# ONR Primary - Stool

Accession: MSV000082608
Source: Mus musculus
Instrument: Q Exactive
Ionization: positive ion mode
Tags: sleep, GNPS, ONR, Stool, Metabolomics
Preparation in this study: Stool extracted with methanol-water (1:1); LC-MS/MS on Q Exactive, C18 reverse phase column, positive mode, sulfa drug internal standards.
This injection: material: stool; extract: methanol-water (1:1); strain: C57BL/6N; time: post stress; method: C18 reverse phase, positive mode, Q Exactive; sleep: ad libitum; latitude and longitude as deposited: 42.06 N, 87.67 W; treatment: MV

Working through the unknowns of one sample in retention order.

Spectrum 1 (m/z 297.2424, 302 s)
279.2317; 100 C18H31O2+ (H2O lost),
261.2217; 33 C18H29O+ (2 H2O lost),
243.2107; 12 C18H27+ (3 H2O lost),
173.1330; 17,
161.1325; 15 C12H17+,
149.1325; 16 C11H17+,
147.1171; 16 C11H15+,
145.1012; 6 C11H13+,
137.1327; 18 C10H17+,
135.1168; 37 C10H15+,
133.1013; 15 C10H13+,
131.0855; 6 C10H11+,
125.0964; 6 C8H13O+,
123.1170; 29 C9H15+,
121.1012; 44 C9H13+,
119.0856; 19 C9H11+,
113.0963; 6 C7H13O+,
111.0806; 12 C7H11O+,
109.1013; 67 C8H13+,
107.0854; 33 C8H11+,
105.0699; 13 C8H9+,
99.0808; 7 C6H11O+,
97.1012; 21 C7H13+,
95.0856; 94 C7H11+,
93.0701; 27 C7H9+,
85.0649; 12 C5H9O+,
83.0857; 25 C6H11+,
81.0701; 86 C6H9+,
79.0545; 22 C6H7+,
71.0859; 12 C5H11+,
71.0496; 6 C4H7O+,
69.0703; 35 C5H9+,
67.0545; 53 C5H7+,
57.0704; 6 C4H9+,
55.0548; 16 C4H7+,
55.0183; 6 C3H3O+
Interpretation: Tentatively the lipid FA 18:1;O2 (C18H34O4, [M+H-H2O]+). Confidence 0.55.

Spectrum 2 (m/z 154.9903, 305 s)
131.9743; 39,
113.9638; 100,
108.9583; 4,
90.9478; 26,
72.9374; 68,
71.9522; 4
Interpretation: Reads as inorganic or metal-containing ion. Confidence 0.80.

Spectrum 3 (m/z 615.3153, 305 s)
615.3104; 4 C33H44N4NaO6+ (precursor),
491.2226; 2,
386.2311; 2,
326.1567; 3,
325.1519; 37,
314.1557; 5,
313.1521; 100,
300.1226; 2,
281.1634; 3,
202.0837; 79 C10H13NNaO2+,
190.0838; 3,
188.0685; 3,
184.0741; 2,
171.1198; 2,
146.0578; 14 C7H9NNaO+,
107.0859; 2
Interpretation: Likely Urobilinogen, CCC1=C(C)C(Cc2[nH]c(Cc3[nH]c(CC4NC(=O)C(C)=C4CC)c(C)c3CCC(=O)O)c(CCC(=O)O)c2C)NC1=O (C33H44N4O6, [M+Na]+). Class: Tetrapyrroles and derivatives. Confidence 0.74.
Candidates for C33H44N4O6 [M+Na]+, with the chance of each: 74% Urobilinogen, CCC1=C(C)C(Cc2[nH]c(Cc3[nH]c(CC4NC(=O)C(C)=C4CC)c(C)c3CCC(=O)O)c(CCC(=O)O)c2C)NC1=O; 8% CCC1=C(C)C(Cc2[nH]c(Cc3[nH]c(CC4NC(=O)C(CC)=C4C)c(C)c3CCC(=O)O)c(CCC(=O)O)c2C)NC1=O; 18% none of these

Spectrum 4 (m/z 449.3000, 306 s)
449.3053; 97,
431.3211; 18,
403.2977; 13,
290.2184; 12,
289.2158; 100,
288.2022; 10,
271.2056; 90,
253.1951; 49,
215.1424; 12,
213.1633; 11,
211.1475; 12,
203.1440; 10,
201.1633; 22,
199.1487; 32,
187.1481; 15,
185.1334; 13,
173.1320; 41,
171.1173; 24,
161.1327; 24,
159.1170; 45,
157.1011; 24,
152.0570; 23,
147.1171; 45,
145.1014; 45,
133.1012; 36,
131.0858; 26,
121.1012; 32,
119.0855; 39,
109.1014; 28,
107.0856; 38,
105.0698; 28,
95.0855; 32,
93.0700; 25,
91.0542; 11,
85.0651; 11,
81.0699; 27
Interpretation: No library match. Formula: undetermined. Small ions: 173.1320 C13H17+, 171.1173 C13H15+, 161.1327 C12H17+, 159.1170 C12H15+, 157.1011 C12H13+, 147.1171 C11H15+, 145.1014 C11H13+, 133.1012 C10H13+, 131.0858 C10H11+, 121.1012 C9H13+, 119.0855 C9H11+, 109.1014 C8H13+, 107.0856 C8H11+, 105.0698 C8H9+, 95.0855 C7H11+, 93.0700 C7H9+, 91.0542 C7H7+, 85.0651 C5H9O+, 81.0699 C6H9+.

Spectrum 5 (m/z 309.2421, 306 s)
291.1953; 42,
277.2162; 100 C18H29O2+ (CH4O lost),
273.1855; 16,
259.2054; 15 C18H27O+ (CH6O2 lost),
165.1279; 27 C11H17O+,
161.1328; 22 C12H17+,
153.1276; 18 C10H17O+,
151.1117; 36 C10H15O+,
149.1326; 17 C11H17+,
147.1166; 23 C11H15+,
145.1012; 19 C11H13+,
135.1171; 41 C10H15+,
133.1012; 28 C10H13+,
125.0962; 28 C8H13O+,
123.0800; 28 C8H11O+,
121.1013; 36 C9H13+,
119.0859; 29 C9H11+,
111.0805; 17 C7H11O+,
109.1014; 29 C8H13+,
109.0650; 17 C7H9O+,
107.0856; 52 C8H11+,
105.0699; 33 C8H9+,
99.0805; 52 C6H11O+,
97.1011; 21 C7H13+,
97.0650; 21 C6H9O+,
95.0855; 61 C7H11+,
95.0491; 30 C6H7O+,
93.0700; 47 C7H9+,
91.0545; 21 C7H7+,
83.0858; 28 C6H11+,
81.0701; 70 C6H9+,
79.0544; 38 C6H7+,
71.0859; 45 C5H11+,
69.0703; 37 C5H9+,
67.0546; 62 C5H7+,
55.0547; 21 C4H7+
Interpretation: Tentatively the lipid FA 18:3;O methyl ester (C19H32O3, [M+H]+). Confidence 0.62.

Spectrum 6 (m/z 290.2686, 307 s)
290.2693; 100 C16H36NO3+ (precursor),
273.1850; 8,
271.2064; 3,
242.2478; 38 C15H32NO+ (CH4O2 lost),
227.1804; 4,
171.1171; 4,
161.1328; 4,
159.1172; 5,
157.1017; 4,
149.0964; 5,
147.1171; 5 C11H15+,
145.1008; 6,
135.1171; 7 C10H15+,
135.0805; 5,
133.1015; 5 C10H13+,
131.0858; 4,
122.0815; 8 C4H12NO3+,
121.1013; 6 C9H13+,
119.0855; 7 C9H11+,
118.0862; 4 C5H12NO2+,
109.1011; 7 C8H13+,
107.0857; 9 C8H11+,
105.0702; 5 C8H9+,
95.0855; 10 C7H11+,
93.0700; 13 C7H9+,
91.0543; 4 C7H7+,
88.0757; 10 C4H10NO+,
85.0649; 4 C5H9O+,
83.0857; 5 C6H11+,
81.0701; 9 C6H9+,
74.0604; 6 C3H8NO+,
71.0859; 5 C5H11+,
67.0546; 6 C5H7+,
58.0656; 5 C3H8N+,
57.0704; 5 C4H9+,
56.0500; 6 C3H6N+
Interpretation: Ion formula C16H36NO3+; adduct and structure open. A better scan would help confirm this. Confidence 0.90.
Candidates for C16H36NO3 [M]+, with the chance of each: 30% dodecyl-hydroxy-bis(2-hydroxyethyl)azanium, CCCCCCCCCCCC[N+](O)(CCO)CCO; 5% CCCCCCCCCCCC[N+](CO)(CO)CCO (in silico); 65% none of these

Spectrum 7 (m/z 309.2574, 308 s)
309.2573; 100 C23H33+ (precursor),
291.1958; 8,
277.2167; 13,
227.1800; 5 C17H23+ (C6H10 lost),
215.1797; 5 C16H23+ (C7H10 lost),
213.1638; 10 C16H21+ (C7H12 lost),
201.1643; 8 C15H21+,
199.1478; 10 C15H19+,
185.1326; 6 C14H17+,
173.1323; 5 C13H17+,
171.1166; 5 C13H15+,
161.1326; 12 C12H17+,
159.1170; 9 C12H15+,
157.1013; 6 C12H13+,
151.1118; 6,
149.1327; 7 C11H17+,
147.1170; 12 C11H15+,
145.1013; 9 C11H13+,
135.1166; 10 C10H15+,
133.1011; 10 C10H13+,
131.0858; 5 C10H11+,
125.0961; 6,
121.1016; 8 C9H13+,
119.0860; 9 C9H11+,
109.1013; 11 C8H13+,
107.0857; 14 C8H11+,
105.0700; 9 C8H9+,
99.0803; 5,
95.0857; 19 C7H11+,
95.0491; 5,
93.0699; 12 C7H9+,
81.0700; 16 C6H9+,
79.0544; 7 C6H7+,
71.0858; 9 C5H11+,
69.0703; 7 C5H9+,
67.0546; 6 C5H7+
Interpretation: Ion formula probably C23H33+. A better scan would help confirm this. Confidence 0.66.

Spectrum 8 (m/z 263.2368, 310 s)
263.2368; 100 C18H31O+ (precursor),
245.2264; 38 C18H29+ (H2O lost),
199.1481; 3,
189.1642; 9 C14H21+ (C4H10O lost),
177.1643; 5 C13H21+ (C5H10O lost),
175.1484; 11 C13H19+ (C5H12O lost),
163.1480; 13 C12H19+,
161.1327; 13 C12H17+,
149.1327; 19 C11H17+,
147.1169; 18 C11H15+,
145.1010; 5,
137.1326; 8 C10H17+,
137.0962; 5 C9H13O+,
135.1169; 25 C10H15+,
133.1012; 21 C10H13+,
123.1169; 16 C9H15+,
121.1013; 28 C9H13+,
119.0855; 18 C9H11+,
111.0804; 3 C7H11O+,
109.1012; 38 C8H13+,
107.0855; 18 C8H11+,
105.0699; 15 C8H9+,
97.1011; 8 C7H13+,
97.0647; 3 C6H9O+,
95.0856; 69 C7H11+,
93.0701; 20 C7H9+,
91.0541; 9 C7H7+,
83.0858; 15 C6H11+,
81.0701; 62 C6H9+,
79.0545; 13 C6H7+,
73.0288; 13,
71.0858; 6 C5H11+,
69.0703; 11 C5H9+,
67.0546; 32 C5H7+,
57.0703; 11 C4H9+,
55.0547; 7 C4H7+
Interpretation: Ion formula C18H31O+; adduct and structure open. Class: Fatty Acyls. Confidence 1.00.

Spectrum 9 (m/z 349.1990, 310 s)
349.1996; 100 C18H30NaO5+ (precursor),
331.2257; 4,
331.1898; 4,
250.9621; 3,
223.0938; 24 C10H16NaO4+,
221.1151; 16 C11H18NaO3+,
163.0747; 3 C10H11O2+,
159.1166; 5 C12H15+,
133.1008; 6 C10H13+,
131.0859; 3 C10H11+,
117.9577; 3,
107.0857; 4 C8H11+,
105.0706; 3 C8H9+,
95.0856; 4 C7H11+,
93.0699; 3 C7H9+,
84.9085; 3,
81.0702; 5 C6H9+,
69.0702; 5 C5H9+,
55.0183; 3 C3H3O+
Interpretation: Ion formula probably C18H30NaO5+. Confidence 0.55.

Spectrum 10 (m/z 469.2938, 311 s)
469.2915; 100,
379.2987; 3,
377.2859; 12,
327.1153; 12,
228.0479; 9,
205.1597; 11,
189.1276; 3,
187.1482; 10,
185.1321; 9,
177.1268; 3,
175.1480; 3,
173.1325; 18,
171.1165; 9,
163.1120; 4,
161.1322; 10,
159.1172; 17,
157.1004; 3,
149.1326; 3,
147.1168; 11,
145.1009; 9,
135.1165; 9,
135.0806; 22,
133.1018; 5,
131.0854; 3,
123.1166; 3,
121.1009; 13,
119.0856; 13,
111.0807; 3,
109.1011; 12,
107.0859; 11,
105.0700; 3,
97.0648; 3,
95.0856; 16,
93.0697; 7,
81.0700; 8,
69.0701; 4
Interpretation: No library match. Formula: undetermined. Small ions: 173.1325 C13H17+, 171.1165 C13H15+, 163.1120 C11H15O+, 161.1322 C12H17+, 159.1172 C12H15+, 149.1326 C11H17+, 147.1168 C11H15+, 145.1009 C11H13+, 135.1165 C10H15+, 135.0806 C9H11O+, 133.1018 C10H13+, 131.0854 C10H11+, 123.1166 C9H15+, 121.1009 C9H13+, 119.0856 C9H11+, 111.0807 C7H11O+, 109.1011 C8H13+, 107.0859 C8H11+, 105.0700 C8H9+, 97.0648 C6H9O+, 95.0856 C7H11+, 93.0697 C7H9+, 81.0700 C6H9+, 69.0701 C5H9+.

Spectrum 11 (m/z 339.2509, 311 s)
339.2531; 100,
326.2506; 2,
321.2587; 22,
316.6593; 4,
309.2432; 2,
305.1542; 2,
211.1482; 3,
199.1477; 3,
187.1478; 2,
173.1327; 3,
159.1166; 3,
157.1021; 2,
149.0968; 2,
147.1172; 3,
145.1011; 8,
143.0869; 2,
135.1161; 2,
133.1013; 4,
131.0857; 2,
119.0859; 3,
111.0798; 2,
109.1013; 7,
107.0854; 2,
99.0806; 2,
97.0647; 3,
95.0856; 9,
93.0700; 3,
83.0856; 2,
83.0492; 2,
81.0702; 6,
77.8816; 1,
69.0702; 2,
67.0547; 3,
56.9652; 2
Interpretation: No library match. Formula: undetermined. Small ions: 133.1013 C10H13+, 131.0857 C10H11+, 119.0859 C9H11+, 109.1013 C8H13+, 107.0854 C8H11+, 99.0806 C6H11O+, 97.0647 C6H9O+, 95.0856 C7H11+, 93.0700 C7H9+, 83.0856 C6H11+, 83.0492 C5H7O+, 81.0702 C6H9+, 69.0702 C5H9+, 67.0547 C5H7+.

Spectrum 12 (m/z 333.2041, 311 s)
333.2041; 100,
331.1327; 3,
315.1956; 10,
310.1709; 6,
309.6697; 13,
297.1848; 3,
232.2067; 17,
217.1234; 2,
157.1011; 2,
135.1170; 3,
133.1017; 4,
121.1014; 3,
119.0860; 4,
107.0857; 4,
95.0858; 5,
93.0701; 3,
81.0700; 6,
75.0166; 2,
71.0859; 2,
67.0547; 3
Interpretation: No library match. Formula: undetermined. Small ions: 157.1011 C12H13+, 135.1170 C10H15+, 133.1017 C10H13+, 121.1014 C9H13+, 119.0860 C9H11+, 107.0857 C8H11+, 95.0858 C7H11+, 93.0701 C7H9+, 81.0700 C6H9+, 71.0859 C5H11+, 67.0547 C5H7+.

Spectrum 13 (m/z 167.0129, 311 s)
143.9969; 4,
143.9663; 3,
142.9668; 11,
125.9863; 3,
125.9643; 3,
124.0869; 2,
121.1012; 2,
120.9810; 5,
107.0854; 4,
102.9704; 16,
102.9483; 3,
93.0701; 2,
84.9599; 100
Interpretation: Reads as inorganic or metal-containing ion. Confidence 0.80.

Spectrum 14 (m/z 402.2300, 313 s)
402.2296; 21 C20H36NO5S+ (precursor),
277.2163; 100 C18H29O2+,
259.2057; 5 C18H27O+,
249.2222; 7 C17H29O+,
165.1269; 5 C11H17O+,
161.1325; 14 C12H17+,
159.1163; 4 C12H15+,
149.1330; 5 C11H17+,
147.1170; 5 C11H15+,
145.1010; 5 C11H13+,
137.0962; 3,
135.1166; 22 C10H15+,
133.1013; 14 C10H13+,
131.0856; 6 C10H11+,
126.0221; 49 C2H8NO3S+,
121.1014; 37 C9H13+,
119.0858; 13 C9H11+,
109.1014; 15 C8H13+,
107.0856; 17 C8H11+,
105.0700; 6 C8H9+,
97.1012; 4 C7H13+,
95.0857; 27 C7H11+,
93.0699; 20 C7H9+,
91.0540; 11 C7H7+,
84.0809; 4,
83.0858; 6 C6H11+,
81.0702; 31 C6H9+,
79.0543; 15 C6H7+,
71.0857; 4,
69.1018; 3,
69.0703; 6 C5H9+,
67.0545; 15 C5H7+,
55.0548; 6 C4H7+
Interpretation: Tentatively the lipid FA 18:3;O amide of taurine (C20H35NO5S, [M+H]+). Confidence 0.62.

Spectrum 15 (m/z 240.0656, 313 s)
240.0657; 100 C14H10NO3+ (precursor),
225.1329; 6,
216.1273; 3,
177.0855; 1,
163.0217; 1,
162.0188; 26,
121.1013; 1,
109.1011; 2,
105.0700; 1,
105.0336; 39 C7H5O+,
95.0857; 2,
81.0700; 2,
67.0546; 1
Interpretation: Ion C14H10NO3+, likely [M+H]+ of C14H9NO3; structure open. Confidence 0.82.
Candidates for C14H9NO3 [M+H]+, with the chance of each: 15% 6-Benzoyl-2(3H)-benzoxazolone, O=C(c1ccccc1)c1ccc2nc(O)oc2c1; 85% none of these

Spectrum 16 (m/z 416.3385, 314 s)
416.3362; 10 C23H46NO5+ (precursor),
398.3150; 3,
397.3105; 4,
159.1179; 3,
147.1172; 3,
145.1019; 2,
121.1018; 3,
119.0859; 3,
118.0863; 100 C5H12NO2+,
107.0859; 3,
95.0859; 3
Interpretation: Ion formula probably C23H46NO5+. A better scan would help confirm this. Confidence 0.84.
